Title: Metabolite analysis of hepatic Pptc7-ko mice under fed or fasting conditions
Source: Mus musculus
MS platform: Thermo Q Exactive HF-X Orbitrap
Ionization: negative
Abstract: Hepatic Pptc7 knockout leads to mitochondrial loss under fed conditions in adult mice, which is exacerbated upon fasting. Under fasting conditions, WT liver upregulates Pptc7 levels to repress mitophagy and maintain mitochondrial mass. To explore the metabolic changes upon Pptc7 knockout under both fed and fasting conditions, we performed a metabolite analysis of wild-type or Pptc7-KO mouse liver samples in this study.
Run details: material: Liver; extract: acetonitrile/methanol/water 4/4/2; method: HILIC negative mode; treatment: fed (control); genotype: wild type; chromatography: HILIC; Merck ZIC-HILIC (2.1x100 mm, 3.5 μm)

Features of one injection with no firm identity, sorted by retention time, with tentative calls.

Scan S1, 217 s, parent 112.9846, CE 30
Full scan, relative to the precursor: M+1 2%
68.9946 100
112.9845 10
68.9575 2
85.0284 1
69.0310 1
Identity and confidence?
Likely Trifluoroacetic acid, O=C(O)C(F)(F)F (C2HF3O2, [M-H]-). Likely class: Carboxylic acids and derivatives. This scan alone may not settle the call.
Fragment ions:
- 112.9845 C2F3O2- precursor
- 68.9946 CF3- (CO2 lost)
Structure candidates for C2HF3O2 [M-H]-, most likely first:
- Trifluoroacetic acid, O=C(O)C(F)(F)F (0.77)
- something else (0.23)

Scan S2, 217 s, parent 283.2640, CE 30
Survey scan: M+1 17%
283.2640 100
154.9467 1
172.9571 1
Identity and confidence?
The ion is C18H35O2-.

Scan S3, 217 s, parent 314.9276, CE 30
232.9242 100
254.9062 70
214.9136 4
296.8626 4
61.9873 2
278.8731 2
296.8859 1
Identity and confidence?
Likely inorganic or metal-containing ion.

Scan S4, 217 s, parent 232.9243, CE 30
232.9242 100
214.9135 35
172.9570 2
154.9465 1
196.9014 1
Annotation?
Likely inorganic or metal-containing ion.

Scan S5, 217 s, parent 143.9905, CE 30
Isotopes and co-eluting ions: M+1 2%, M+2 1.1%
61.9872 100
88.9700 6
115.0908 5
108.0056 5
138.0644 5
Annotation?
Likely inorganic or metal-containing ion.

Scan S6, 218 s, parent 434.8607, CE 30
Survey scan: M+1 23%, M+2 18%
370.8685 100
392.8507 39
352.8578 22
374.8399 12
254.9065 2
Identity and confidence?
Likely inorganic or metal-containing ion.

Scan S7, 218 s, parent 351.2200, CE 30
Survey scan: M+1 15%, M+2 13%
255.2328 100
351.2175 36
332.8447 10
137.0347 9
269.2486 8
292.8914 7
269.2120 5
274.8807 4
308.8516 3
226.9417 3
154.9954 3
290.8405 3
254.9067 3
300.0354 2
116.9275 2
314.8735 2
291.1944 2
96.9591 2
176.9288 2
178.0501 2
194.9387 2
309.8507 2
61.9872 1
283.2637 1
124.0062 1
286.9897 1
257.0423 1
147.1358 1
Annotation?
Tentative formulas, best first: C17H35O5S- (score 0.15, explains 34%). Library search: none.

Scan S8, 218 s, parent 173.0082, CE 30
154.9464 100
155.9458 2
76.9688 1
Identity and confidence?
Ion formula probably C5H2N4NaO2-. Another ion of the same compound would help confirm this. Much of the strong signal is not assigned to this ion. The spectrum may be mixed.

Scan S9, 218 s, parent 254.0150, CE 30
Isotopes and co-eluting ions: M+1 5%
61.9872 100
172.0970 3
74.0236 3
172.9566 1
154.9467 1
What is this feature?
Tentative formulas, best first: C7H12NO5S2- (score 0.31, explains 88%). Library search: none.

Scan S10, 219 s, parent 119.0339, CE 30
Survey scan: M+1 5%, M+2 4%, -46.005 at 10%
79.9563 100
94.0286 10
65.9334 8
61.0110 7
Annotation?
Ion formula probably C4H7O4-. This scan alone may not settle the call. Much of the strong signal is not assigned to this ion.

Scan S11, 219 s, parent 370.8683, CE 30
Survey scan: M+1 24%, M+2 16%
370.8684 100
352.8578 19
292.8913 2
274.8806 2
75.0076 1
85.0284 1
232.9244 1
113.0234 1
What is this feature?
Likely inorganic or metal-containing ion. This scan alone may not settle the call.

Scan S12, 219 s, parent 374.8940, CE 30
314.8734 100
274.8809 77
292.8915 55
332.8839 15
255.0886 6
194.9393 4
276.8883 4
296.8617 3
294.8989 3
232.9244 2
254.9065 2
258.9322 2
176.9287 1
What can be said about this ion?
Likely inorganic or metal-containing ion.

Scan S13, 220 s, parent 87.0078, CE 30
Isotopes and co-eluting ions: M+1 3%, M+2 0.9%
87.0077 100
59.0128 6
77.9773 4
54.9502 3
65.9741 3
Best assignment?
Likely inorganic or metal-containing ion.

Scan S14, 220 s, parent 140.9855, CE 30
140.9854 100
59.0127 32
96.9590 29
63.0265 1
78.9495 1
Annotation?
Ion formula probably C2H5O5S-. This scan alone may not settle the call. The spectrum may be mixed.
Fragment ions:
- 140.9854 C2H5O5S- precursor
- 96.9590 HO4S- (C2H4O lost)
- 59.0127 C2H3O2- (H2O3S lost)

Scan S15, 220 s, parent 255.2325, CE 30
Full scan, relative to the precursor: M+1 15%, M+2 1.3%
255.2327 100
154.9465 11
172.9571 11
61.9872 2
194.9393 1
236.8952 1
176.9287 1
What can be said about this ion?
Ion formula probably C16H31O2-.
